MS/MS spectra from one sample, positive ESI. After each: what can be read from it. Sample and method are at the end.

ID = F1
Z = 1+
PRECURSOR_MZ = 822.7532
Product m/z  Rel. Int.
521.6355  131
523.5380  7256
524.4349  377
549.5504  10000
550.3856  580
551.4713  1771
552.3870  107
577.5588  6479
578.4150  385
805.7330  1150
Ion formula probably C51H100NO6+. This scan alone may not settle the call. tR 27.7 min.

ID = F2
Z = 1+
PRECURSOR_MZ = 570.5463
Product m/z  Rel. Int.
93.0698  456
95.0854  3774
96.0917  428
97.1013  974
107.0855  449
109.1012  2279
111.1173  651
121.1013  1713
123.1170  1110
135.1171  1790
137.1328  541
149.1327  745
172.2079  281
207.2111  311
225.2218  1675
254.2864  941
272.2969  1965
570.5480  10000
Ion formula probably C35H72NO4+. This scan alone may not settle the call. tR 27.7 min.
Assigned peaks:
- 93.0698: C7H9+
- 95.0854: C7H11+
- 97.1013: C7H13+
- 107.0855: C8H11+
- 109.1012: C8H13+
- 111.1173: C8H15+
- 121.1013: C9H13+
- 123.1170: C9H15+
- 135.1171: C10H15+
- 137.1328: C10H17+
- 149.1327: C11H17+
- 207.2111: C15H27+
- 225.2218: C15H29O+
- 570.5480: C35H72NO4+ precursor

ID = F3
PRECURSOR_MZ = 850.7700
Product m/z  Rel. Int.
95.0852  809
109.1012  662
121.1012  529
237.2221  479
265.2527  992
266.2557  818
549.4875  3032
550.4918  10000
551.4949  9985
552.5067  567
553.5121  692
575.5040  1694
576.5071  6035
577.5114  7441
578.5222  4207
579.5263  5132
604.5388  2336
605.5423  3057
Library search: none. Formula: undetermined. Fragments with one fitting formula: 121.1012 C9H13+, 109.1012 C8H13+, 95.0852 C7H11+. tR 27.7 min.

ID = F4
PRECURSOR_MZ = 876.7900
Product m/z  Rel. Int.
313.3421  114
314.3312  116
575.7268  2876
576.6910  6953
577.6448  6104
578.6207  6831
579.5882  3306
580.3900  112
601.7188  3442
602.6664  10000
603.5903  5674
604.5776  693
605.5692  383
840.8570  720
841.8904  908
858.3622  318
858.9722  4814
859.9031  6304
Ion formula probably C55H104NO6+. The selected precursor is its M+2 isotope peak. tR 27.7 min.

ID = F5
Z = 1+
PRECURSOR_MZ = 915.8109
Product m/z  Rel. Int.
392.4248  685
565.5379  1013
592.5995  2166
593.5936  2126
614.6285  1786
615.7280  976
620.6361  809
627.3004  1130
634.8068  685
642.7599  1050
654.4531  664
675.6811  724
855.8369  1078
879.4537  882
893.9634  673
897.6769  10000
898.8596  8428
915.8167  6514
Ion formula probably C57H107N2O6+. This ion alone may not settle the call. tR 27.8 min.

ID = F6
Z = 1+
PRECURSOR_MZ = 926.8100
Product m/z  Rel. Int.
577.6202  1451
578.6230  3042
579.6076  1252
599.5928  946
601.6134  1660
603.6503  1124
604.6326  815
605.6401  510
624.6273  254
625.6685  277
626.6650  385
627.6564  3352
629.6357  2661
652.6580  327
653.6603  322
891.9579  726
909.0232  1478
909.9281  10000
Ion formula probably C59H106NO6+. The selected precursor is its M+2 isotope peak. tR 27.8 min.

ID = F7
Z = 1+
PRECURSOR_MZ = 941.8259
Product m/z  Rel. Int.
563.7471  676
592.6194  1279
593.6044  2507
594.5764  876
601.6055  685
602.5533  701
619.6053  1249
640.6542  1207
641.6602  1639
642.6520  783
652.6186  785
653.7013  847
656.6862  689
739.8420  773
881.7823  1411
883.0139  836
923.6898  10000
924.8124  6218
Composition C59H109N2O6+; not identified further. This ion alone may not settle the call. tR 27.8 min.

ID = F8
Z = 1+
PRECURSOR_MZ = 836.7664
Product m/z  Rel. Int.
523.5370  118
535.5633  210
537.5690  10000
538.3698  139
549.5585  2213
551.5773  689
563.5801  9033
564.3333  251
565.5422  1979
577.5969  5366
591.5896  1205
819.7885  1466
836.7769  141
Ion formula probably C52H102NO6+. This scan alone may not settle the call. tR 27.9 min.

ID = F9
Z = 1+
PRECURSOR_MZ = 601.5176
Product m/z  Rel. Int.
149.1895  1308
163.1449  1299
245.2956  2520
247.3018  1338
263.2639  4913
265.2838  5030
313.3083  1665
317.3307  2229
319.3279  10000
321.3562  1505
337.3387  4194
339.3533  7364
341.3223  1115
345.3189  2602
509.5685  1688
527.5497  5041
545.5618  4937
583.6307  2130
Ion formula probably C39H69O4+. This scan alone may not settle the call. tR 27.9 min.

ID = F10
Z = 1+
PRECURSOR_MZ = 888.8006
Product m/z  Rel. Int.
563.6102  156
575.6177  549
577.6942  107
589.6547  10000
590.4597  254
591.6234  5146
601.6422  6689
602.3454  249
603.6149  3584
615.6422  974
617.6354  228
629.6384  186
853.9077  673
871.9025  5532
Ion formula probably C56H106NO6+. This scan alone may not settle the call. tR 27.9 min.

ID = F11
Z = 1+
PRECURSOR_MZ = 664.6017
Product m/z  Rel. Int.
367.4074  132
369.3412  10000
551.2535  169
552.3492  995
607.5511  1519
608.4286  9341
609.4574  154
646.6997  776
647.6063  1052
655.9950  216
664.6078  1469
Ion formula probably C45H78NO2+. This scan alone may not settle the call. tR 28.0 min.

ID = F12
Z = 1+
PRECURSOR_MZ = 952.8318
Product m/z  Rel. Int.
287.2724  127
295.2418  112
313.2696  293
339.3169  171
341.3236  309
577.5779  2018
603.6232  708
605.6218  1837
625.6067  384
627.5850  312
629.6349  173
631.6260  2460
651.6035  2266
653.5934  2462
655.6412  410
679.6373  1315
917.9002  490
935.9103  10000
Ion formula probably C61H110NO6+. This scan alone may not settle the call. tR 28.1 min.

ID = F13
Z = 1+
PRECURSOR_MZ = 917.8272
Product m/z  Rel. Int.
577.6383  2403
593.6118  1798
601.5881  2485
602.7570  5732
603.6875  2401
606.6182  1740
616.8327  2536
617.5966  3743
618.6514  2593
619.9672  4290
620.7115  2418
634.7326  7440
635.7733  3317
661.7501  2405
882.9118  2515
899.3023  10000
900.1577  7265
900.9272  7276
Ion formula probably C57H109N2O6+. This scan alone may not settle the call. tR 28.2 min.

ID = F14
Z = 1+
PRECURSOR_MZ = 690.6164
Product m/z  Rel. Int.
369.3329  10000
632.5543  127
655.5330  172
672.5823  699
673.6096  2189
Ion formula probably C47H80NO2+. This scan alone may not settle the call. Much of the strong signal is not assigned to this ion. tR 28.2 min.

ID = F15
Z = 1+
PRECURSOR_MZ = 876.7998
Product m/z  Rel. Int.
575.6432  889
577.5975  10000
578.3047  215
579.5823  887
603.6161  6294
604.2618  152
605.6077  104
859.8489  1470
Composition C55H106NO6+; not identified further. This scan alone may not settle the call. tR 28.3 min.

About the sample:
Organism or sample type: Homo sapiens
Instrument: LTQ Velos ETD
Sample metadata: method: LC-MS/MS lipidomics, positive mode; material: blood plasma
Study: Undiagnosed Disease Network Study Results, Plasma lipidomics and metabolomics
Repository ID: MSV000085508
